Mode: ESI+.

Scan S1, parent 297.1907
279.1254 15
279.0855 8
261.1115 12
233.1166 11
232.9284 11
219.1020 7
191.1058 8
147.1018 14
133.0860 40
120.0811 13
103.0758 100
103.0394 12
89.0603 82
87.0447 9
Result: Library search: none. Ranked ion formulas (unconfirmed): C13H29O7+ (53% of fragment height). Top candidate: [M+H]+ of C13H28O7. If C13H29O7+: peaks explained: 147.1018 C7H15O3+, 103.0758 C5H11O2+, 103.0394 C4H7O3+, 89.0603 C4H9O2+, 87.0447 C4H7O2+. RT 3.6 min.

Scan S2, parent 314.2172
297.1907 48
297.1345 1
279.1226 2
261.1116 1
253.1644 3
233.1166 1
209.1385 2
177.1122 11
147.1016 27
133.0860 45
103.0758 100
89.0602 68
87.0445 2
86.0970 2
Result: [M+NH4]+ of C13H28O7, probably hexaethylene glycol monomethyl ether, COCCOCCOCCOCCOCCOCCO. Likely class: Organooxygen compounds. RT 3.6 min.
Peak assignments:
  297.1907 C13H29O7+ loss of NH3
  147.1016 C7H15O3+ from *CCOCCOCCOC
  103.0758 C5H11O2+ from *CCOCCOC
  89.0602 C4H9O2+
Candidates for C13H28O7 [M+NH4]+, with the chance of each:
  hexaethylene glycol monomethyl ether, COCCOCCOCCOCCOCCOCCO: 0.80
  other: 0.20

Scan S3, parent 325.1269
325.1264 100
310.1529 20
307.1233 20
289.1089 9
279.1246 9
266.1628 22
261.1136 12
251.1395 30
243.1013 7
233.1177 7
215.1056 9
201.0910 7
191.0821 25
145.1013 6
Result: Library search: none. Formula: undetermined. RT 3.6 min.

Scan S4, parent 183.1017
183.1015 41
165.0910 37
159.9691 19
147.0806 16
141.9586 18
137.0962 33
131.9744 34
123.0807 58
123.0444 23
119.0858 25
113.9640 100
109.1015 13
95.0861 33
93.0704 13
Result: C10H15O3+; most likely C10H14O3 as [M+H]+. No structure assigned. RT 3.8 min.
Peak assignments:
  183.1015 C10H15O3+ precursor
  165.0910 C10H13O2+ loss of H2O
  147.0806 C10H11O+ loss of 2 H2O
  137.0962 C9H13O+ loss of CH2O2
  123.0807 C8H11O+ loss of C2H4O2
  123.0444 C7H7O2+ loss of C3H8O
  119.0858 C9H11+ loss of CH2O2 + H2O
  109.1015 C8H13+ loss of C2H2O3
  95.0861 C7H11+ loss of C3H4O3
  93.0704 C7H9+ loss of C3H6O3

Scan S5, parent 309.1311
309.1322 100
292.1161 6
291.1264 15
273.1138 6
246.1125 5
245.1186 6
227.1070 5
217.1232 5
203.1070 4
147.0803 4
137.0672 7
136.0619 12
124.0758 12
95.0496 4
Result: Ion formula probably C14H22NaO6+. Another ion of the same compound would help confirm this. RT 3.8 min.
Peak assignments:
  309.1322 C14H22NaO6+ precursor
  217.1232 C14H17O2+ loss of H5NaO4
  203.1070 C13H15O2+
  147.0803 C10H11O+
  95.0496 C6H7O+

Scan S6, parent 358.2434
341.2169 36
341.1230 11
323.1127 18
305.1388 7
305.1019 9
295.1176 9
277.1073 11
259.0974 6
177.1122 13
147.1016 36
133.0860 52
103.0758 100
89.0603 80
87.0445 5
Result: Tentatively COCCOCCOCCOCCOCCOCCOCCO or a related isomer (C15H32O8, [M+NH4]+). Likely class: Organooxygen compounds. RT 3.8 min.
Peak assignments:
  341.2169 C15H33O8+ loss of NH3
  177.1122 C8H17O4+
  147.1016 C7H15O3+
  103.0758 C5H11O2+
  89.0603 C4H9O2+
  87.0445 C4H7O2+
Candidates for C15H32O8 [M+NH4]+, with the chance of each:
  COCCOCCOCCOCCOCCOCCOCCO: 0.40
  other: 0.60

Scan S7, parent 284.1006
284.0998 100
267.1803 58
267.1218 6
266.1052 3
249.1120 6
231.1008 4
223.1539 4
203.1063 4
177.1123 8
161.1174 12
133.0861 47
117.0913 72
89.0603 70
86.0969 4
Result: Ion formula C13H15N3NaO3+; adduct and structure open. Another ion of the same compound would help confirm this. RT 3.9 min.

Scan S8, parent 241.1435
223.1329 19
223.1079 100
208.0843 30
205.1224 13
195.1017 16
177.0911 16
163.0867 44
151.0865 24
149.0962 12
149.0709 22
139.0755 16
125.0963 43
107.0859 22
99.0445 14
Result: C13H21O4+; most likely C13H20O4 as [M+H]+. No structure assigned. Some main peaks are unassigned, so the spectrum may be mixed. RT 4.0 min.

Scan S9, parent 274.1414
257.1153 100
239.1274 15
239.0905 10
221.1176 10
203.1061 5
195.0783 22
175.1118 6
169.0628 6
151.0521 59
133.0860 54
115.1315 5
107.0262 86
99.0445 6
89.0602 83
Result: [M+NH4]+ of C10H21ClO5, probably 2-[2-[2-[2-(2-chloroethoxy)ethoxy]ethoxy]ethoxy]ethanol, OCCOCCOCCOCCOCCCl. Likely class: Organooxygen compounds. RT 4.0 min.
Peak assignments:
  257.1153 C10H22ClO5+ loss of NH3
  195.0783 C8H16ClO3+ from *CCOCCOCCOCCCl
  169.0628 C6H14ClO3+ from *OCCOCCOCCCl
  107.0262 C4H8ClO+ from *CCOCCCl
  99.0445 C5H7O2+
  89.0602 C4H9O2+ from *CCOCCO
Candidates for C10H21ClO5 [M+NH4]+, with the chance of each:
  2-[2-[2-[2-(2-chloroethoxy)ethoxy]ethoxy]ethoxy]ethanol, OCCOCCOCCOCCOCCCl: 0.71
  other: 0.29

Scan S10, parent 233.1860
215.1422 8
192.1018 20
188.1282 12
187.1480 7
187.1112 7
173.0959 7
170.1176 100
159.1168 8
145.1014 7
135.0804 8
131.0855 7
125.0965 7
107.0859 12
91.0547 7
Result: C11H25N2O3+; most likely C11H21NO3 as [M+NH4]+. No structure assigned. RT 4.0 min.
Peak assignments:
  188.1282 C9H18NO3+ loss of C2H7N
  170.1176 C9H16NO2+ loss of C2H9NO
  125.0965 C8H13O+
  107.0859 C8H11+
  91.0547 C7H7+
Candidates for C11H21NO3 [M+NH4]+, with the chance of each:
  ethyl 9-amino-9-oxononanoate, CCOC(=O)CCCCCCCC(N)=O: 0.11
  other: 0.89

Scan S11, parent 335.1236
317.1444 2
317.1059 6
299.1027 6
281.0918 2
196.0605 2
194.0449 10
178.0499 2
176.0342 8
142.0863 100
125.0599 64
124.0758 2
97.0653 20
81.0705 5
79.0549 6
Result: Ion formula probably C16H19N2O6+. RT 4.0 min.
Peak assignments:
  299.1027 C16H15N2O4+ loss of 2 H2O
  194.0449 C9H8NO4+
  176.0342 C9H6NO3+
  142.0863 C7H12NO2+
  125.0599 C7H9O2+
  97.0653 C6H9O+
  81.0705 C6H9+
  79.0549 C6H7+

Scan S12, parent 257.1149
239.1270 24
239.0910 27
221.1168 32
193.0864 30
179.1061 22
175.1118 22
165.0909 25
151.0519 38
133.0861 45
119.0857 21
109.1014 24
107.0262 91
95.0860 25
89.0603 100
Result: Tentatively 2-[2-[2-[2-(2-chloroethoxy)ethoxy]ethoxy]ethoxy]ethanol, OCCOCCOCCOCCOCCCl (C10H21ClO5, [M+H]+). Likely class: Organooxygen compounds. RT 4.0 min.
Peak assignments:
  151.0519 C6H12ClO2+
  119.0857 C9H11+
  109.1014 C8H13+
  107.0262 C4H8ClO+
  95.0860 C7H11+
  89.0603 C4H9O2+
Candidates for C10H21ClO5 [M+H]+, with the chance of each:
  2-[2-[2-[2-(2-chloroethoxy)ethoxy]ethoxy]ethoxy]ethanol, OCCOCCOCCOCCOCCCl: 0.53
  other: 0.47

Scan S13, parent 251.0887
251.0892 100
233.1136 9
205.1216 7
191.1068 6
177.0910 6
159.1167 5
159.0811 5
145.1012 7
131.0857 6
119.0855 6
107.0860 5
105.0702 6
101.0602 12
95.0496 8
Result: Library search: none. Formula: undetermined. By mass alone: 119.0855 C9H11+, 107.0860 C8H11+, 105.0702 C8H9+, 101.0602 C5H9O2+, 95.0496 C6H7O+. RT 4.1 min.

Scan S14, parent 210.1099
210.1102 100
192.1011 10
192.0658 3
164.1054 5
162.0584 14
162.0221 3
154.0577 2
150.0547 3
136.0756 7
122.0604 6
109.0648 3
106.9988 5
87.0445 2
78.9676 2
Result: Ion formula probably C9H17NNaO3+. Another ion of the same compound would help confirm this. RT 4.1 min.

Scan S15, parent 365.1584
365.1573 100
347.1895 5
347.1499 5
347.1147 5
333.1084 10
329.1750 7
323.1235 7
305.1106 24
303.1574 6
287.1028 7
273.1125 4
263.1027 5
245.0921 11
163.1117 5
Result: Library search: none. Formula: undetermined. Mass differences fit H2O to 347.1499. By mass alone: 163.1117 C11H15O+. RT 4.1 min.

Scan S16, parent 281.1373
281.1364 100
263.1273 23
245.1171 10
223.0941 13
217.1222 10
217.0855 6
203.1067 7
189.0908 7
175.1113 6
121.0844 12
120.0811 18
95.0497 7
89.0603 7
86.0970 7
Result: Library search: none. Formula: undetermined. Mass differences fit H2O to 263.1273, 2 H2O to 245.1171, CH2O2 + H2O to 217.1222. By mass alone: 120.0811 C8H10N+, 95.0497 C6H7O+, 89.0603 C4H9O2+, 86.0970 C5H12N+. Often a marker: 120.0811 (phenylalanine immonium), 89.0603 (polyethylene glycol unit), 86.0970 (leucine or isoleucine immonium); isomers are possible. RT 4.2 min.

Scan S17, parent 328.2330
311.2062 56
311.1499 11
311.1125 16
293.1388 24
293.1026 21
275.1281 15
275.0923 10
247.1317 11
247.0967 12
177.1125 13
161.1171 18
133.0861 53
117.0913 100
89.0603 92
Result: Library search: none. Formula: undetermined. Mass differences fit NH3 to 311.2062. By mass alone: 117.0913 C6H13O2+, 89.0603 C4H9O2+. Often a marker: 89.0603 (polyethylene glycol unit); isomers are possible. RT 4.2 min.

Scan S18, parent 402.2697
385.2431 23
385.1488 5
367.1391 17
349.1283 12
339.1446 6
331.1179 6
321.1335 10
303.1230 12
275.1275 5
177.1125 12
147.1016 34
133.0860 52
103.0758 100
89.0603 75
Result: Tentatively COCCOCCOCCOCCOCCOCCOCCOCCO or a related isomer (C17H36O9, [M+NH4]+). RT 4.2 min.
Peak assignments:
  385.2431 C17H37O9+ loss of NH3
  177.1125 C8H17O4+
  147.1016 C7H15O3+
  103.0758 C5H11O2+
  89.0603 C4H9O2+
Candidates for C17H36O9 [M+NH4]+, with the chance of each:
  COCCOCCOCCOCCOCCOCCOCCOCCO: 0.35
  other: 0.65

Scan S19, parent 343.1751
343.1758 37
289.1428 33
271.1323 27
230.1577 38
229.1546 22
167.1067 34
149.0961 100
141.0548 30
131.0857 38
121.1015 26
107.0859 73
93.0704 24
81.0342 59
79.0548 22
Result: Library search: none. Ranked ion formulas (unconfirmed): C18H23N4O3+ (90% of fragment height). By mass alone: 149.0961 C10H13O+, 141.0548 C7H9O3+, 131.0857 C10H11+, 107.0859 C8H11+, 93.0704 C7H9+, 81.0342 C5H5O+, 79.0548 C6H7+. RT 4.3 min.

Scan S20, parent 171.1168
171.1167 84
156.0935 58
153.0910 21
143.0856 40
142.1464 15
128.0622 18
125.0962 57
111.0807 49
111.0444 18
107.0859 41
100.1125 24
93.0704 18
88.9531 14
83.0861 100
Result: Ion formula probably C13H15+. RT 4.3 min.
Peak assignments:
  171.1167 C13H15+ precursor
  156.0935 C12H12+•
  143.0856 C11H11+ loss of C2H4
  128.0622 C10H8+•
  107.0859 C8H11+ loss of C5H4
  93.0704 C7H9+ loss of C6H6
  83.0861 C6H11+ loss of C7H4

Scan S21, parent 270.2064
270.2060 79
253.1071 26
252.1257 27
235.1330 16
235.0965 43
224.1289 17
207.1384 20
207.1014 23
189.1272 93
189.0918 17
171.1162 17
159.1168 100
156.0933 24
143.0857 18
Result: Ion formula probably C15H28NO3+. RT 4.3 min.
Peak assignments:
  270.2060 C15H28NO3+ precursor
  207.1384 C13H19O2+ loss of C2H9NO
  189.1272 C13H17O+ loss of C2H11NO2
  171.1162 C13H15+ loss of C2H13NO3
  159.1168 C12H15+
  156.0933 C12H12+•
  143.0857 C11H11+

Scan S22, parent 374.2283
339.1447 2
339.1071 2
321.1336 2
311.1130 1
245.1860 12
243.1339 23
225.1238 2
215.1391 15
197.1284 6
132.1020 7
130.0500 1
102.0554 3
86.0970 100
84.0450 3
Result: Tentatively CC(C)CC(NC(=O)C(CC(C)C)NC(=O)CCC(N)C(=O)O)C(=O)O or a related isomer (C17H31N3O6, [M+H]+). Likely class: Carboxylic acids and derivatives. RT 4.3 min.
Peak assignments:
  245.1860 C12H25N2O3+
  243.1339 C11H19N2O4+
  215.1391 C10H19N2O3+
  197.1284 C10H17N2O2+
  132.1020 C6H14NO2+
  86.0970 C5H12N+
Candidates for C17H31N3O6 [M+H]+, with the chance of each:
  CC(C)CC(NC(=O)C(CC(C)C)NC(=O)CCC(N)C(=O)O)C(=O)O: 0.41
  CCCCC(NC(=O)C(CC(C)C)NC(=O)CCC(N)C(=O)O)C(=O)O: 0.04
  other: 0.55

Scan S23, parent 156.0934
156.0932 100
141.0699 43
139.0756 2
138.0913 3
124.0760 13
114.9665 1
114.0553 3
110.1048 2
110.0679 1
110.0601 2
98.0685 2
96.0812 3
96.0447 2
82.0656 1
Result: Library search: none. Formula: undetermined. By mass alone: 141.0699 C11H9+. RT 4.3 min.

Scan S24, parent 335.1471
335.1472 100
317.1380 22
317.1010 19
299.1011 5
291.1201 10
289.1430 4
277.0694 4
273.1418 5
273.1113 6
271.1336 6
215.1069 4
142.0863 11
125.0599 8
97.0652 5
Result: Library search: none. Formula: undetermined. Mass differences fit H2O to 317.1380, CH2O2 to 289.1430. By mass alone: 142.0863 C7H12NO2+, 125.0599 C7H9O2+, 97.0652 C6H9O+. RT 4.4 min.

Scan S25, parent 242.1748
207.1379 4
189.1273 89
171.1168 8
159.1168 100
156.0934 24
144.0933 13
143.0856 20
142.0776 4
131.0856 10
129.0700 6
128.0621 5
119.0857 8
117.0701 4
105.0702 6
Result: C13H24NO3+; most likely C13H20O3 as [M+NH4]+. No structure assigned. RT 4.4 min.
Peak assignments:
  189.1273 C13H17O+ loss of 2 H2O + NH3
  171.1168 C13H15+ loss of H9NO3
  159.1168 C12H15+ loss of CH9NO3
  156.0934 C12H12+•
  144.0933 C11H12+•
  143.0856 C11H11+ loss of C2H13NO3
  131.0856 C10H11+
  129.0700 C10H9+
  119.0857 C9H11+
  105.0702 C8H9+
Candidates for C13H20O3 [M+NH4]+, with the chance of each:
  2-[3,5-bis(2-hydroxyethyl)-4-methylphenyl]ethanol, Cc1c(CCO)cc(CCO)cc1CCO: 0.23
  other: 0.77

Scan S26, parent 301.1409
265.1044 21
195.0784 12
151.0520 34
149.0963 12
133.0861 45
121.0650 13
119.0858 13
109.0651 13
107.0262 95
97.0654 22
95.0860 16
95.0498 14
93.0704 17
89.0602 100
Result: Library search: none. Formula: undetermined. By mass alone: 149.0963 C10H13O+, 121.0650 C8H9O+, 119.0858 C9H11+, 109.0651 C7H9O+, 97.0654 C6H9O+, 95.0860 C7H11+, 95.0498 C6H7O+, 93.0704 C7H9+, 89.0602 C4H9O2+. Often a marker: 89.0602 (polyethylene glycol unit); isomers are possible. RT 4.4 min.

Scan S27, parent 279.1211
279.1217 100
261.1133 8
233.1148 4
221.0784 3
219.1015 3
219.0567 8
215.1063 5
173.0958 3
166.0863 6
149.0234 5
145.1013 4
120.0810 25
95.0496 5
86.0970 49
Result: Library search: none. Formula: undetermined. Mass differences fit CH2O2 + H2O to 215.1063. By mass alone: 120.0810 C8H10N+, 95.0496 C6H7O+, 86.0970 C5H12N+. Often a marker: 120.0810 (phenylalanine immonium), 86.0970 (leucine or isoleucine immonium); isomers are possible. RT 4.4 min.

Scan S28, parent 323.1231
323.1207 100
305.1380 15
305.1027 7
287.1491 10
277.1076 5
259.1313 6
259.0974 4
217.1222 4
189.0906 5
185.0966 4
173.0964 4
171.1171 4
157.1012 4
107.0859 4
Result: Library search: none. Formula: undetermined. By mass alone: 171.1171 C13H15+, 157.1012 C12H13+, 107.0859 C8H11+. RT 4.4 min.

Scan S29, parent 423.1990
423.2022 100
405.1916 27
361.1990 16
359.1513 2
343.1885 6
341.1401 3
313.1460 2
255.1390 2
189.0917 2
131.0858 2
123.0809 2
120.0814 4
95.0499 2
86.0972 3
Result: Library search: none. Ranked ion formulas (unconfirmed): C21H26F3N4O2+ (87% of fragment height). By mass alone: 131.0858 C10H11+, 123.0809 C8H11O+, 120.0814 C8H10N+. RT 4.4 min.

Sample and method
Source given for the study: environmental samples
Acquired on: Q Exactive
Run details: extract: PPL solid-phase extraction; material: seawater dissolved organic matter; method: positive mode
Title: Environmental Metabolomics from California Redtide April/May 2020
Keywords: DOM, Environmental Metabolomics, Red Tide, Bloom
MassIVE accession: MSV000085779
